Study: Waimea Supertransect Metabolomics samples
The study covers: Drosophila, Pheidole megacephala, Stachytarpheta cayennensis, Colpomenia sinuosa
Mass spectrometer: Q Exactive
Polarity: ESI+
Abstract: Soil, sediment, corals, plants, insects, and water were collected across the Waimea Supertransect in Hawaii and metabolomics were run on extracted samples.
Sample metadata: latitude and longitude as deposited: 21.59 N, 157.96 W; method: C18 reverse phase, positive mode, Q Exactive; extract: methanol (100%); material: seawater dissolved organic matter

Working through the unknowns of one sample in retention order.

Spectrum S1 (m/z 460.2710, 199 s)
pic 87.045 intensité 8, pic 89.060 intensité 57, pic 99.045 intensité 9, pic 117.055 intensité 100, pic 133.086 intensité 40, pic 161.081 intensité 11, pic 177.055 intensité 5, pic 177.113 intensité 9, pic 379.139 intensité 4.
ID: Fragments with one fitting formula: 117.055 C5H9O3+, 99.045 C5H7O2+, 89.060 C4H9O2+, 87.045 C4H7O2+. Possible markers: 89.060 (polyethylene glycol unit). Formula candidates: C26H38NO6+ (84% of fragment height).

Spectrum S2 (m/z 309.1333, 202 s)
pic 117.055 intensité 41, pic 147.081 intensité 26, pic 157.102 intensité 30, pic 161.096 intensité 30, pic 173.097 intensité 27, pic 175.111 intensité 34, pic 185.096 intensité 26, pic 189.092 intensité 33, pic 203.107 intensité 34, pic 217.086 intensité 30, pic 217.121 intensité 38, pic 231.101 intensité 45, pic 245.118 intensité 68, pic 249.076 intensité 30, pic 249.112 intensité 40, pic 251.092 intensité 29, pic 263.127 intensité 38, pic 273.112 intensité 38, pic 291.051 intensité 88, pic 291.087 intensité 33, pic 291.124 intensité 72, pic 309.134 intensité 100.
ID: Likely formula C16H20O6 ([M+H]+, ion C16H21O6+).
Annotated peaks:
  117.055: C5H9O3+
  147.081: C10H11O+
  157.102: C12H13+
  161.096: C11H13O+
  173.097: C12H13O+
  185.096: C13H13O+
  189.092: C12H13O2+
  203.107: C13H15O2+
  217.086: C13H13O3+ (loss of C3H8O3)
  231.101: C14H15O3+ (loss of C2H6O3)
  245.118: C15H17O3+ (loss of CH2O2 + H2O)
  249.076: C13H13O5+ (loss of C3H8O)
  249.112: C14H17O4+ (loss of C2H4O2)
  251.092: C13H15O5+ (loss of C3H6O)
  273.112: C16H17O4+ (loss of 2 H2O)
  291.124: C16H19O5+ (loss of H2O)
  309.134: C16H21O6+ precursor

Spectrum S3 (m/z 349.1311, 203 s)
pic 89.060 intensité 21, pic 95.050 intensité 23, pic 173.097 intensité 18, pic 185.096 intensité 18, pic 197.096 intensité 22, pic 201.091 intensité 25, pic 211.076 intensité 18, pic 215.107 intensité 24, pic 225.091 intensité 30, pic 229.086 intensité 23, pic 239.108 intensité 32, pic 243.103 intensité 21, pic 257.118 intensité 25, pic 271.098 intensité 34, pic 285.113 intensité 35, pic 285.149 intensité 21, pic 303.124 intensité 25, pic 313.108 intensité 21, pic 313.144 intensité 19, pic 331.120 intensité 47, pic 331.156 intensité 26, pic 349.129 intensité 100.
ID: Reads as calcium adduct ion (CaC15H26O5Na+).

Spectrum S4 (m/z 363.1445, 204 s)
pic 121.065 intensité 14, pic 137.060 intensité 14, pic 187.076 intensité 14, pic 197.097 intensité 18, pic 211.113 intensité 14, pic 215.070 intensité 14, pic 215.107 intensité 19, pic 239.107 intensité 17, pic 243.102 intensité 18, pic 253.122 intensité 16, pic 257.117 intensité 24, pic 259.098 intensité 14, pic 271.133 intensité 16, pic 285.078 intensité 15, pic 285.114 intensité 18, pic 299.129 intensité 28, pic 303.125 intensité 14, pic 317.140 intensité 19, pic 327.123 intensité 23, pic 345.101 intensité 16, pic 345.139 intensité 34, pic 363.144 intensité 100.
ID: The ion is C19H23O7+. Possibly formed in the source.
Annotated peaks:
  121.065: C8H9O+
  137.060: C8H9O2+
  187.076: C12H11O2+
  197.097: C14H13O+
  211.113: C15H15O+
  215.070: C13H11O3+
  215.107: C14H15O2+
  239.107: C16H15O2+
  243.102: C15H15O3+
  259.098: C15H15O4+
  271.133: C17H19O3+ (loss of C2H4O4)
  285.078: C16H13O5+ (loss of C3H10O2)
  285.114: C17H17O4+ (loss of C2H6O3)
  299.129: C18H19O4+ (loss of CH2O2 + H2O)
  303.125: C17H19O5+ (loss of C2H4O2)
  317.140: C18H21O5+ (loss of CH2O2)
  327.123: C19H19O5+ (loss of 2 H2O)
  363.144: C19H23O7+ precursor

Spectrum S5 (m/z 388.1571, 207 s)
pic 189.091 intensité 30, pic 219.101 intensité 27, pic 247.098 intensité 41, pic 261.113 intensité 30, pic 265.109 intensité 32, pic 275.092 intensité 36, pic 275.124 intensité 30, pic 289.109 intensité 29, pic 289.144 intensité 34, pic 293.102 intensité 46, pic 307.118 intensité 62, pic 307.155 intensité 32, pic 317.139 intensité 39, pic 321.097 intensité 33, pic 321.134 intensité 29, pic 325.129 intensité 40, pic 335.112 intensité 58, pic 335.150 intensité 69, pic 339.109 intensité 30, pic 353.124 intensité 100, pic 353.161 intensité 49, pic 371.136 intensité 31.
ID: No confident match or formula.

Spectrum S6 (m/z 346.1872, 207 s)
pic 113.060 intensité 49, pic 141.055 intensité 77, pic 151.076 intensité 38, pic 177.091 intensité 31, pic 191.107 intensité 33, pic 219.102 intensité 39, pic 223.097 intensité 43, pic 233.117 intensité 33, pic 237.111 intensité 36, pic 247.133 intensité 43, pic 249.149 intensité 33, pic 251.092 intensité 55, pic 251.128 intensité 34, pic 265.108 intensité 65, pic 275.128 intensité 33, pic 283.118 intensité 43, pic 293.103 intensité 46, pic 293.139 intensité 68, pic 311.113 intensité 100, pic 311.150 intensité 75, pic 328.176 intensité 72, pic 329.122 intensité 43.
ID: The ion is C16H28NO7+.
Annotated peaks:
  113.060: C6H9O2+
  141.055: C7H9O3+
  151.076: C9H11O2+
  177.091: C11H13O2+
  219.102: C13H15O3+
  233.117: C14H17O3+
  247.133: C15H19O3+ (loss of CH9NO4)
  249.149: C15H21O3+ (loss of CH7NO4)
  251.092: C13H15O5+ (loss of C3H13NO2)
  251.128: C14H19O4+ (loss of C2H9NO3)
  265.108: C14H17O5+ (loss of C2H11NO2)
  275.128: C16H19O4+ (loss of H9NO3)
  283.118: C14H19O6+ (loss of C2H9NO)
  293.139: C16H21O5+ (loss of 2 H2O + NH3)
  311.150: C16H23O6+ (loss of H2O + NH3)
  328.176: C16H26NO6+ (loss of H2O)

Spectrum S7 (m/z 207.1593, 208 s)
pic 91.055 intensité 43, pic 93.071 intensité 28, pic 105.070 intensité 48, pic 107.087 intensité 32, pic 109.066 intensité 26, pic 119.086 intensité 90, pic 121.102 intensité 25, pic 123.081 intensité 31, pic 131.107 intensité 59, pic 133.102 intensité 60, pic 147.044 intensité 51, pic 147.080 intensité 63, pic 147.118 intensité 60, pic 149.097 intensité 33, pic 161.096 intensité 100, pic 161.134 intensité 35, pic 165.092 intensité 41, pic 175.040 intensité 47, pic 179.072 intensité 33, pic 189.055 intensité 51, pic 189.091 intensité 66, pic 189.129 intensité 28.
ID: Likely formula C10H22O4 ([M+H]+, ion C10H23O4+).

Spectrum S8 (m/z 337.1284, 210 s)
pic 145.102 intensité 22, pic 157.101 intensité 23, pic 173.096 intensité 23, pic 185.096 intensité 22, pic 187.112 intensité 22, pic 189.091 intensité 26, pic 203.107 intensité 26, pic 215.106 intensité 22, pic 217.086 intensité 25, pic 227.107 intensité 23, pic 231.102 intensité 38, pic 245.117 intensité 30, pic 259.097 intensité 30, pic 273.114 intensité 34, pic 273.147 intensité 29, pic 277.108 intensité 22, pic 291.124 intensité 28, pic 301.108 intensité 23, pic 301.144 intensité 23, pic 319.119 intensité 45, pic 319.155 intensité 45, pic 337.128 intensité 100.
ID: Best ion formula, uncertain: C17H21O7+.
Annotated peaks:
  145.102: C11H13+
  157.101: C12H13+
  173.096: C12H13O+
  187.112: C13H15O+
  189.091: C12H13O2+
  203.107: C13H15O2+
  217.086: C13H13O3+
  227.107: C15H15O2+
  231.102: C14H15O3+
  259.097: C15H15O4+ (loss of C2H6O3)
  273.114: C16H17O4+ (loss of CH2O2 + H2O)
  277.108: C15H17O5+ (loss of C2H4O2)
  291.124: C16H19O5+ (loss of CH2O2)
  301.108: C17H17O5+ (loss of 2 H2O)
  319.119: C17H19O6+ (loss of H2O)
  337.128: C17H21O7+ precursor

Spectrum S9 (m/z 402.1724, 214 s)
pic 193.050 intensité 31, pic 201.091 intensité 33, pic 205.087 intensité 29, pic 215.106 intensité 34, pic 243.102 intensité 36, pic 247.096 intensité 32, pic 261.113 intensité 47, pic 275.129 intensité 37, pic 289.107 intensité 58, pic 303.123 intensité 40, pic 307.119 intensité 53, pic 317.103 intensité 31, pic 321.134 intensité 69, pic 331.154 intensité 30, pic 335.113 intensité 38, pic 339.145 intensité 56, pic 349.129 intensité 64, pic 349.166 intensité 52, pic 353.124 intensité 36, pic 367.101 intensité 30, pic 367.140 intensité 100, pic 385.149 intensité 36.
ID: Reads as calcium adduct ion (CaC13H34N2O7S+).

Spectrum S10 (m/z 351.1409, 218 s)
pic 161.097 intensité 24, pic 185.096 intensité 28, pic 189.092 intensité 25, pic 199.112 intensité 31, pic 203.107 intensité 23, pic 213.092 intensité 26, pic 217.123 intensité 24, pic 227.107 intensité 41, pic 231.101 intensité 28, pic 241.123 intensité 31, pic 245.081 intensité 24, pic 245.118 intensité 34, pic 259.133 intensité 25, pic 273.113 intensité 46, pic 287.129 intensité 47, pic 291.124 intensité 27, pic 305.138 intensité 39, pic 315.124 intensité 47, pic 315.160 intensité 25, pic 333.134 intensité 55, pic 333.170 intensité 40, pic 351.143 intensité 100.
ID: Best ion formula, uncertain: C16H24NaO7+. This ion alone may not settle the call.
Annotated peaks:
  161.097: C11H13O+
  185.096: C13H13O+
  189.092: C12H13O2+
  199.112: C14H15O+
  203.107: C13H15O2+
  213.092: C14H13O2+
  217.123: C14H17O2+
  227.107: C15H15O2+
  231.101: C12H16NaO3+
  245.081: C14H13O4+
  245.118: C15H17O3+
  259.133: C16H19O3+ (loss of H5NaO4)
  273.113: C16H17O4+ (loss of H7NaO3)
  291.124: C16H19O5+ (loss of H5NaO2)
  305.138: C15H22NaO5+ (loss of CH2O2)
  333.134: C16H22NaO6+ (loss of H2O)
  351.143: C16H24NaO7+ precursor

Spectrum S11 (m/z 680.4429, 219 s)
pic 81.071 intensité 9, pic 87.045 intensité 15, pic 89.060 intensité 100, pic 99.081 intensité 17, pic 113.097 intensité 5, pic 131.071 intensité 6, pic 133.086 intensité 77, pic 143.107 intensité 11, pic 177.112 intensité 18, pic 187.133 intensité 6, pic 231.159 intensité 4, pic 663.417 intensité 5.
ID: Tentatively OCCOCCOCCOCCOCCOCCOCCCCOCCOCCOCCOCCOCCOCCOCCO or a related isomer (C30H62O15, [M+NH4]+). Class: Organooxygen compounds.
Candidates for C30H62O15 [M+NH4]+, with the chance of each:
  30% CCOCCOCCOCCOCCOCCOCCOCCOCCOCCOCCOCCOCCOCCOCCO
  17% OCCOCCOCCOCCOCCOCCOCCCCOCCOCCOCCOCCOCCOCCOCCO
  53% something else
Annotated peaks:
  81.071: C6H9+
  87.045: C4H7O2+
  89.060: C4H9O2+
  99.081: C6H11O+
  113.097: C7H13O+
  131.071: C6H11O3+
  133.086: C6H13O3+
  143.107: C8H15O2+
  177.112: C8H17O4+
  187.133: C10H19O3+
  231.159: C12H23O4+
  663.417: C30H63O15+ (loss of NH3)

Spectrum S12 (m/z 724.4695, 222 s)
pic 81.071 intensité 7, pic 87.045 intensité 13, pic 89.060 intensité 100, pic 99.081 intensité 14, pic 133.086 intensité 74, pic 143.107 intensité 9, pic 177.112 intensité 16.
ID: Best ion formula, uncertain: C32H70NO16+.
Candidates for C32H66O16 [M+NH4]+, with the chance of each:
  11% OCCOCCOCCOCCOCCOCCOCCOCCCCOCCOCCOCCOCCOCCOCCOCCO (in silico)
  4% CCOCCOCCOCCOCCOCCOCCOCCOCCOCCOCCOCCOCCOCCOCCOCCO
  85% something else
Annotated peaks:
  81.071: C6H9+
  87.045: C4H7O2+
  89.060: C4H9O2+
  99.081: C6H11O+
  133.086: C6H13O3+
  143.107: C8H15O2+
  177.112: C8H17O4+

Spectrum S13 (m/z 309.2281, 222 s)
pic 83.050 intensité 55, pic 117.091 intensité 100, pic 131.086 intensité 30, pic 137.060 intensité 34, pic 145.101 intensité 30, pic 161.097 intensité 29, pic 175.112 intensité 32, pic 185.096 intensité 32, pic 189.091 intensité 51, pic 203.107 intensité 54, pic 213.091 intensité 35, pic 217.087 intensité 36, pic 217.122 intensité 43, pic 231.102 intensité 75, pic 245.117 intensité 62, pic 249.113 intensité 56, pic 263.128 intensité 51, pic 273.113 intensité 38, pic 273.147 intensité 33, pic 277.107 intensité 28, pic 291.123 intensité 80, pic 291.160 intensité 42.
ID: Likely formula C15H32O6 ([M+H]+, ion C15H33O6+). Some main peaks are unassigned, so the spectrum may be mixed.

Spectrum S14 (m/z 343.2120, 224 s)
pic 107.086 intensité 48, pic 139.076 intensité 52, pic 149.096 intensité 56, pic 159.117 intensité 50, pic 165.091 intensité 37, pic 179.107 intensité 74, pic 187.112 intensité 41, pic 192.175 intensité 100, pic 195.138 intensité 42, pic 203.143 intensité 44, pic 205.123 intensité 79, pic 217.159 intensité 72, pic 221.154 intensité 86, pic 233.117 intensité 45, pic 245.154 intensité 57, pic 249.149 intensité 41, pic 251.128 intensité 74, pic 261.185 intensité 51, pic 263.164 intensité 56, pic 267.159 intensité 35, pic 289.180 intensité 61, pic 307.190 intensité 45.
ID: Likely formula C18H30O6 ([M+H]+, ion C18H31O6+).
Annotated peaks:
  107.086: C8H11+
  139.076: C8H11O2+
  149.096: C10H13O+
  159.117: C12H15+
  165.091: C10H13O2+
  179.107: C11H15O2+
  187.112: C13H15O+
  195.138: C12H19O2+
  217.159: C15H21O+
  221.154: C14H21O2+
  245.154: C16H21O2+ (loss of C2H10O4)
  249.149: C15H21O3+ (loss of C3H10O3)
  261.185: C17H25O2+ (loss of CH6O4)
  263.164: C16H23O3+ (loss of C2H8O3)
  267.159: C15H23O4+ (loss of C3H8O2)
  289.180: C18H25O3+ (loss of 3 H2O)
  307.190: C18H27O4+ (loss of 2 H2O)

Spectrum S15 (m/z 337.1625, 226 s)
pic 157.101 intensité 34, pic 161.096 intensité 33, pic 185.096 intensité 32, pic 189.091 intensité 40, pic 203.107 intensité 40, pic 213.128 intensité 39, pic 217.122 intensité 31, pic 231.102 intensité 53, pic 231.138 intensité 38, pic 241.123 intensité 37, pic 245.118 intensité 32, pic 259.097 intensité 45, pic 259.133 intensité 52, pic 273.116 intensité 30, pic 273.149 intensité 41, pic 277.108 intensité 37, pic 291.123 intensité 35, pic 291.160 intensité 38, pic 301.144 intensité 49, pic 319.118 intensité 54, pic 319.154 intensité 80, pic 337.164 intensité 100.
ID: Likely formula C18H24O6 ([M+H]+, ion C18H25O6+).
Annotated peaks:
  157.101: C12H13+
  161.096: C11H13O+
  185.096: C13H13O+
  189.091: C12H13O2+
  203.107: C13H15O2+
  213.128: C15H17O+
  231.102: C14H15O3+
  241.123: C16H17O2+ (loss of C2H8O4)
  245.118: C15H17O3+ (loss of C3H8O3)
  259.097: C15H15O4+ (loss of C3H10O2)
  259.133: C16H19O3+ (loss of C2H6O3)
  273.149: C17H21O3+ (loss of CH2O2 + H2O)
  277.108: C15H17O5+ (loss of C3H8O)
  291.123: C16H19O5+ (loss of C2H6O)
  291.160: C17H23O4+ (loss of CH2O2)
  301.144: C18H21O4+ (loss of 2 H2O)
  319.154: C18H23O5+ (loss of H2O)
  337.164: C18H25O6+ precursor

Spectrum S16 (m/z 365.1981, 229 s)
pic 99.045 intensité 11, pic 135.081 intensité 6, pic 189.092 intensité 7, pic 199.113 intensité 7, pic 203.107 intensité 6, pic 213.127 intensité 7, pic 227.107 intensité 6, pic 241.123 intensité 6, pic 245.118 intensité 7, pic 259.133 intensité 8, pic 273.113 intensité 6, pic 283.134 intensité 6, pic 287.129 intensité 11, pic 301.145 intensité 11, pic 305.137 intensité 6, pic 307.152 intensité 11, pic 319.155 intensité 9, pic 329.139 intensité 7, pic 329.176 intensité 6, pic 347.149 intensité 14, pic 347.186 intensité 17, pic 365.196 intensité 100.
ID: The ion is C20H29O6+. This scan alone may not settle the call.
Annotated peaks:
  99.045: C5H7O2+
  135.081: C9H11O+
  189.092: C12H13O2+
  199.113: C14H15O+
  203.107: C13H15O2+
  245.118: C15H17O3+
  259.133: C16H19O3+
  283.134: C18H19O3+ (loss of C2H10O3)
  287.129: C17H19O4+ (loss of C3H10O2)
  301.145: C18H21O4+ (loss of C2H8O2)
  319.155: C18H23O5+ (loss of C2H6O)
  329.176: C20H25O4+ (loss of 2 H2O)
  347.186: C20H27O5+ (loss of H2O)
  365.196: C20H29O6+ precursor

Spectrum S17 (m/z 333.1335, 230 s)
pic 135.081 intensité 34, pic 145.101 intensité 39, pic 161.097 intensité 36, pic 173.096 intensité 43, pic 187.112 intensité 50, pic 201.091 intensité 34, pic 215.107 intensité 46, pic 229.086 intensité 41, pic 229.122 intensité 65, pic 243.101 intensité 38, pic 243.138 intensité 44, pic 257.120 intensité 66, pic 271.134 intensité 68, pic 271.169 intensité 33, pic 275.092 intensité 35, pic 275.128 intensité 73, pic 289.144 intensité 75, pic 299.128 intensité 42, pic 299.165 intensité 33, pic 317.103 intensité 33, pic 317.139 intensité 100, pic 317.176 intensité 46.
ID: Best ion formula, uncertain: C18H21O6+.
Annotated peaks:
  135.081: C9H11O+
  145.101: C11H13+
  161.097: C11H13O+
  173.096: C12H13O+
  187.112: C13H15O+
  201.091: C13H13O2+
  215.107: C14H15O2+
  229.086: C14H13O3+
  229.122: C15H17O2+
  243.101: C15H15O3+ (loss of C3H6O3)
  243.138: C16H19O2+ (loss of C2H2O4)
  257.120: C16H17O3+ (loss of C2H4O3)
  271.134: C17H19O3+ (loss of CH2O3)
  275.092: C15H15O5+ (loss of C3H6O)
  275.128: C16H19O4+ (loss of C2H2O2)
  289.144: C17H21O4+ (loss of CO2)
  317.103: C17H17O6+ (loss of CH4)

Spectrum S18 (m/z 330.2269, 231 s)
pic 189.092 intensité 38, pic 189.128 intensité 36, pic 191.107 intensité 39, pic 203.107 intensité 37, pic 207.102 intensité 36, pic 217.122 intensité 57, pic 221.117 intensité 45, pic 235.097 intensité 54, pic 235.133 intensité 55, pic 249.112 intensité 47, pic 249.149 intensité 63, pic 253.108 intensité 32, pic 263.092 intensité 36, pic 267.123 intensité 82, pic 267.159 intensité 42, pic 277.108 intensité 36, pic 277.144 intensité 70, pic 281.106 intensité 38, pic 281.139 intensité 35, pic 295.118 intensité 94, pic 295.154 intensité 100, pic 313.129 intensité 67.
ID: The ion is C17H32NO5+. This scan alone may not settle the call. Some main peaks are unassigned, so the spectrum may be mixed.

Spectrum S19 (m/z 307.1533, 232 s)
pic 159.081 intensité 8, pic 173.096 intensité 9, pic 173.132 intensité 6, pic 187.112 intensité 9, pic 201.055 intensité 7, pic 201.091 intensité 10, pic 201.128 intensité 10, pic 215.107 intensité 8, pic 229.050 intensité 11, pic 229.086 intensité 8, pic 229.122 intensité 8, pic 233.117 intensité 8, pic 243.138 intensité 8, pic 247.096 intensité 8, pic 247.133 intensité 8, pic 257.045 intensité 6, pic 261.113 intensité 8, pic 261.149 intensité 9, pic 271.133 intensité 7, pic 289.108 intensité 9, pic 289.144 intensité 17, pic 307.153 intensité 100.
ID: Neutral losses: H2O to 289.144, CH2O2 to 261.149, C2H6O to 261.113, C2H4O2 to 247.133.

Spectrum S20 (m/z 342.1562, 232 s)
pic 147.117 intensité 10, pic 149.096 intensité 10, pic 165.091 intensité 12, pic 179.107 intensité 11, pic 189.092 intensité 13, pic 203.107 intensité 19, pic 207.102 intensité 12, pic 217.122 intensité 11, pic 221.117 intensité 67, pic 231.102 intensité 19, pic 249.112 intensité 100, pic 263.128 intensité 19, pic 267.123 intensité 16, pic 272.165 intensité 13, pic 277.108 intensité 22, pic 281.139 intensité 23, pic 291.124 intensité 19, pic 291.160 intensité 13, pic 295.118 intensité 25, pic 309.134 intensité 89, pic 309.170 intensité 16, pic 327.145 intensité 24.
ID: Likely formula C16H20O7 ([M+NH4]+, ion C16H24NO7+). This scan alone may not settle the call.
Annotated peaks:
  147.117: C11H15+
  149.096: C10H13O+
  165.091: C10H13O2+
  179.107: C11H15O2+
  189.092: C12H13O2+
  203.107: C13H15O2+
  207.102: C12H15O3+
  217.122: C14H17O2+
  221.117: C13H17O3+
  231.102: C14H15O3+
  249.112: C14H17O4+ (loss of C2H7NO3)
  263.128: C15H19O4+ (loss of CH5NO3)
  267.123: C14H19O5+ (loss of C2H5NO2)
  277.108: C15H17O5+ (loss of CH7NO2)
  281.139: C15H21O5+ (loss of CH3NO2)
  295.118: C15H19O6+ (loss of CH5NO)

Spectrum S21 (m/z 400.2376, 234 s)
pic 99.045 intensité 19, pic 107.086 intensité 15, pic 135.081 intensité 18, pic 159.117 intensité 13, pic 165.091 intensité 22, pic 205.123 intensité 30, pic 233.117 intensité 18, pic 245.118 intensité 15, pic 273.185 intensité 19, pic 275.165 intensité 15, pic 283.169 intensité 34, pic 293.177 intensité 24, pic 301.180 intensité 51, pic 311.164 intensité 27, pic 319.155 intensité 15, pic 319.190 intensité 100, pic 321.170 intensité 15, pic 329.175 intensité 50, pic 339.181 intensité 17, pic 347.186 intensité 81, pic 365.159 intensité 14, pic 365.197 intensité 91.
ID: Fragments with one fitting formula: 159.117 C12H15+, 107.086 C8H11+, 99.045 C5H7O2+.

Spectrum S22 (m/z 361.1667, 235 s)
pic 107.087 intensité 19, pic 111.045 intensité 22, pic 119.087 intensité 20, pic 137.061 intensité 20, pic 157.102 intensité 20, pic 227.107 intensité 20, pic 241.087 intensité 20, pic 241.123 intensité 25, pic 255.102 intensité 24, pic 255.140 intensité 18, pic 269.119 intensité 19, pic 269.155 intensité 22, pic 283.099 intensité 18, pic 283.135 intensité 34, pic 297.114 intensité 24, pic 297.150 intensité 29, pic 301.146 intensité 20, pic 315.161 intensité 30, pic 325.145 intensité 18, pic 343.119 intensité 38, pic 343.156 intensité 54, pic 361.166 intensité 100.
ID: Reads as calcium adduct ion (CaC17H30O4Na+).
